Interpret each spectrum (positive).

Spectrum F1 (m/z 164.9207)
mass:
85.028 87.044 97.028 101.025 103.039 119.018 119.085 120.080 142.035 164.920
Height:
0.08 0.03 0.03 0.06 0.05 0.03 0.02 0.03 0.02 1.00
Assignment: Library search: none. Formula: undetermined. RT = 43 s

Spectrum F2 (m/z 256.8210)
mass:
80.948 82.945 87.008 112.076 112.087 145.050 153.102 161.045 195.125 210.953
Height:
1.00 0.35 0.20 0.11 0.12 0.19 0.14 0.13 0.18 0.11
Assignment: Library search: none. Formula: undetermined. RT = 39 s

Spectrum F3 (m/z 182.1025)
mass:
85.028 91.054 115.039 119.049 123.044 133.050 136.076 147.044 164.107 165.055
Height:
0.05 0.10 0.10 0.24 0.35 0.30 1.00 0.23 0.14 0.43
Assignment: C6H16NO5+; most likely C6H12O5 as [M+NH4]+. No structure assigned. Much of the strong signal is not assigned to this ion. RT = 56 s

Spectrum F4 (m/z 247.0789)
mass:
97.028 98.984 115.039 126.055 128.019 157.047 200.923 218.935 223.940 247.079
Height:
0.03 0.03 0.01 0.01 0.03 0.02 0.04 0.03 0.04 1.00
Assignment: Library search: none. Formula: undetermined. Fragments with one fitting formula: 126.055 C6H8NO2+, 97.028 C5H5O2+. RT = 42 s

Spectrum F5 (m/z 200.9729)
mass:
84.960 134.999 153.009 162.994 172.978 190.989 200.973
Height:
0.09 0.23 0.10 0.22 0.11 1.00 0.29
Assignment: Probably not a sample metabolite as such: calcium adduct ion, CaC8H3NO3+. RT = 34 s

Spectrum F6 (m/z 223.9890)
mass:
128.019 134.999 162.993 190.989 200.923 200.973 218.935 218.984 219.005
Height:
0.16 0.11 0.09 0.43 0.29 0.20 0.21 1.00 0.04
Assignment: Reads as inorganic or metal-containing ion. This scan alone may not settle the call. RT = 36 s

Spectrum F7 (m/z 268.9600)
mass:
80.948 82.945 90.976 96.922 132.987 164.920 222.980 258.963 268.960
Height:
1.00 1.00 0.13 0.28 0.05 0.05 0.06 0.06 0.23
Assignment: Reads as inorganic or metal-containing ion. RT = 36 s

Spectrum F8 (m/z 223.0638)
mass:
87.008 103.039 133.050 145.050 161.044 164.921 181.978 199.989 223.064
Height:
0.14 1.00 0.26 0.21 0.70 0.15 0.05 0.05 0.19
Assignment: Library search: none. Formula: undetermined. Fragments with one fitting formula: 161.044 C6H9O5+, 145.050 C6H9O4+, 133.050 C5H9O4+, 103.039 C4H7O3+, 87.008 C3H3O3+. RT = 43 s

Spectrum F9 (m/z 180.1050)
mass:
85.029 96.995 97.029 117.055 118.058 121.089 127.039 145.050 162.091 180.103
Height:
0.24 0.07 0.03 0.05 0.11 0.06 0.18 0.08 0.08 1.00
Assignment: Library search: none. Formula: undetermined. RT = 38 s

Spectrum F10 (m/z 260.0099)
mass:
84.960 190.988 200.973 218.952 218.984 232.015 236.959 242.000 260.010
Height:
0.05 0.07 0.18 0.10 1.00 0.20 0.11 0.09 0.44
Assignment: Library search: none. Formula: undetermined. Losses from the precursor: CO to 232.015. RT = 35 s

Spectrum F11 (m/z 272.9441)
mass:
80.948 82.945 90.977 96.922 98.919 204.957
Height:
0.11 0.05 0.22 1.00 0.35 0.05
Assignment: Reads as inorganic or metal-containing ion. RT = 36 s

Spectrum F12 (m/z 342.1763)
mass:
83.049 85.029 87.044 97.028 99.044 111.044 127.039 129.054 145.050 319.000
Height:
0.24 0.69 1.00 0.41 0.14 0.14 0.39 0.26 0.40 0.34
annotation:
[C5H7O+] [C4H5O2+] [C4H7O2+] [C5H5O2+] [C5H7O2+] [C6H7O2+] [C6H7O3+] [C6H9O3+] [C6H9O4+] -
Assignment: C13H28NO9+; most likely C13H24O9 as [M+NH4]+. No structure assigned. RT = 54 s

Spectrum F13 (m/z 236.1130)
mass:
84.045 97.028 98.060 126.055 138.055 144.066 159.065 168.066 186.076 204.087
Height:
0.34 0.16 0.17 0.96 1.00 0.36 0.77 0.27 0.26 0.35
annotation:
[C4H6NO+] [C5H5O2+] [C5H8NO+] [C6H8NO2+] [C7H8NO2+ (C2H10O4 lost)] [C6H10NO3+ (C3H8O3 lost)] [C7H11O4+ (C2H7NO2 lost)] [C8H10NO3+ (CH8O3 lost)] [C8H12NO4+ (CH6O2 lost)] [C8H14NO5+ (CH4O lost)]
Assignment: Likely Methyl 2-acetamido-2-deoxy-glucopyranoside, COC1OC(CO)C(O)C(O)C1NC(C)=O or a close isomer (C9H17NO6, [M+H]+). RT = 55 s

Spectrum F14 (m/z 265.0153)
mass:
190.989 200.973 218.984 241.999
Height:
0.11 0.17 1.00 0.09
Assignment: Reads as metal adduct ion. RT = 34 s

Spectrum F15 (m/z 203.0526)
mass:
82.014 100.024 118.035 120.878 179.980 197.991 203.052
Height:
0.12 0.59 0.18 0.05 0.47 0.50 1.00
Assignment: Best ion formula, uncertain: C6H12NaO6+. The call may need more than this one scan. Much of the strong signal is not assigned to this ion. RT = 44 s

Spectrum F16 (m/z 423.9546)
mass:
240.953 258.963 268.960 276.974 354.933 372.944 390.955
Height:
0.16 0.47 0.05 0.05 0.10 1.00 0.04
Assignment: Reads as inorganic or metal-containing ion. RT = 34 s

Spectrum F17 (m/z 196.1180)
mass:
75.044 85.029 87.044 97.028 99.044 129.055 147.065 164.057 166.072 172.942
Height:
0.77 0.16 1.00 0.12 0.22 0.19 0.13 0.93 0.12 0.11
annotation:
[C3H7O2+] [C4H5O2+] [C4H7O2+] [C5H5O2+ (C2H13NO3 lost)] [C5H7O2+ (C2H11NO3 lost)] [C6H9O3+ (CH9NO2 lost)] [C6H11O4+ (CH7NO lost)] - - -
Assignment: C7H18NO5+; most likely C7H14O5 as [M+NH4]+. No structure assigned. Likely class: Organooxygen compounds. RT = 57 s

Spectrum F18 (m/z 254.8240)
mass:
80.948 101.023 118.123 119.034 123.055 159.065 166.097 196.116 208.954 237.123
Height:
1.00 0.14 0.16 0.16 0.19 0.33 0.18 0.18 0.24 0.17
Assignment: Reads as inorganic or metal-containing ion. This scan alone may not settle the call. RT = 39 s

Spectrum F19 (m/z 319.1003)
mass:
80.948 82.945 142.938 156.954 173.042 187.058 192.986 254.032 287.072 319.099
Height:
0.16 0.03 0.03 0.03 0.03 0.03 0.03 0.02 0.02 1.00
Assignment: Best ion formula, uncertain: C11H20NaO9+. This scan alone may not settle the call. RT = 42 s

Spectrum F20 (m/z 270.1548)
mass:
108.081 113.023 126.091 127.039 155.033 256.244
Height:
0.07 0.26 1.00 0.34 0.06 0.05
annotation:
[C7H10N+] [C5H5O3+] [C7H12NO+] [C6H7O3+] - -
Assignment: Best ion formula, uncertain: C10H24NO7+. Another ion of the same compound would help confirm this. RT = 47 s

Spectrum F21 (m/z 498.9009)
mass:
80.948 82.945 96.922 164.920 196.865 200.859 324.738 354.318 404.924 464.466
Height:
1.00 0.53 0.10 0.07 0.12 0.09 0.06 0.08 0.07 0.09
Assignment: Reads as inorganic or metal-containing ion. RT = 37 s

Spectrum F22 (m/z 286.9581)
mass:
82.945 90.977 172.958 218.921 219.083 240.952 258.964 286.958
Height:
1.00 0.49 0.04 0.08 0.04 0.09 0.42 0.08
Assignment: Reads as inorganic or metal-containing ion. RT = 35 s

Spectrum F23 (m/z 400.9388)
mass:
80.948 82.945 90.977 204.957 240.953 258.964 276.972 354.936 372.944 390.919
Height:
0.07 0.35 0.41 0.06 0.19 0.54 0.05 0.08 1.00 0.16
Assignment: Reads as inorganic or metal-containing ion. RT = 35 s

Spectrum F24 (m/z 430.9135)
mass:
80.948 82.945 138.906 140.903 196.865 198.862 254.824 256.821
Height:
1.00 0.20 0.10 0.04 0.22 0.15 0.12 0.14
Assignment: Reads as inorganic or metal-containing ion. RT = 38 s

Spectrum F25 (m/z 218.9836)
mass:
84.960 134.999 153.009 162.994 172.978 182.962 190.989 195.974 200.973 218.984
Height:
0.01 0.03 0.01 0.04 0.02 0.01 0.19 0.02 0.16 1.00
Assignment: Reads as inorganic or metal-containing ion. RT = 33 s

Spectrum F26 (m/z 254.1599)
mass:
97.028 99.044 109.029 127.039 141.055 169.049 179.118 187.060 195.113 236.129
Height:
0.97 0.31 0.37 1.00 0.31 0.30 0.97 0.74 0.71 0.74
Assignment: Best ion formula, uncertain: C10H24NO6+. The call may need more than this one scan. RT = 55 s

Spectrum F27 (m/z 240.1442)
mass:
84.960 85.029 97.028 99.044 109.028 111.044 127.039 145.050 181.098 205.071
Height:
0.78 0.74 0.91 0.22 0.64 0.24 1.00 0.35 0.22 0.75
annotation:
- [C4H5O2+] [C5H5O2+] [C5H7O2+] [C6H5O2+] [C6H7O2+] [C6H7O3+] [C6H9O4+ (C3H13NO2 lost)] - -
Assignment: Best ion formula, uncertain: C9H22NO6+. The call may need more than this one scan. RT = 45 s.
Chance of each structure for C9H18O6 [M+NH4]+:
- 2-(hydroxymethyl)-6-propan-2-yloxyoxane-3,4,5-triol, CC(C)OC1OC(CO)C(O)C(O)C1O, p=0.24
- 2-(hydroxymethyl)-6-propoxyoxane-3,4,5-triol, CCCOC1OC(CO)C(O)C(O)C1O, p=0.14
- none of these, p=0.62

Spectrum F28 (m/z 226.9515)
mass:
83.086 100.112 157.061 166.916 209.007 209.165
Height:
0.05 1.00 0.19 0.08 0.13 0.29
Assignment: Reads as inorganic or metal-containing ion. This scan alone may not settle the call. RT = 37 s

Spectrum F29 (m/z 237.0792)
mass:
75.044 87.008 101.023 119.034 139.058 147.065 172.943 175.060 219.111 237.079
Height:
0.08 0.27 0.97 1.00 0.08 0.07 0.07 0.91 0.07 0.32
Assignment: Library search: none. Ranked ion formulas (unconfirmed): C9H17O5S+, score 0.64. Top candidate: [M+H]+ of C9H16O5S. Under C9H17O5S+: fragment formulas: 175.060 C7H11O5+, 147.065 C6H11O4+, 139.058 C8H11S+, 119.034 C4H7O4+, 101.023 C4H5O3+, 87.008 C3H3O3+, 75.044 C3H7O2+. RT = 54 s

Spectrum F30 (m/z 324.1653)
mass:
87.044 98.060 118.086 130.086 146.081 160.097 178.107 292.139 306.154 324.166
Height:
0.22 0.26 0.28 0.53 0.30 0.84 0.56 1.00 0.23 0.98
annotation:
[C4H7O2+] [C5H8NO+] [C5H12NO2+] [C6H12NO2+] [C6H12NO3+] [C7H14NO3+] [C7H16NO4+] [C12H22NO7+ (CH4O lost)] [C13H24NO7+ (H2O lost)] [C13H26NO8+ precursor]
Assignment: Composition C13H26NO8+; not identified further. This scan alone may not settle the call. RT = 53 s

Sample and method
Source given for the study: environmental samples
Instrument: Q Exactive
Method: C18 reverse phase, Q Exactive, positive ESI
Extract: solid phase extraction (PPL), methanol
Material: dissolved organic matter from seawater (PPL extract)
Study: Lab ETNP 2017 and 2018
Repository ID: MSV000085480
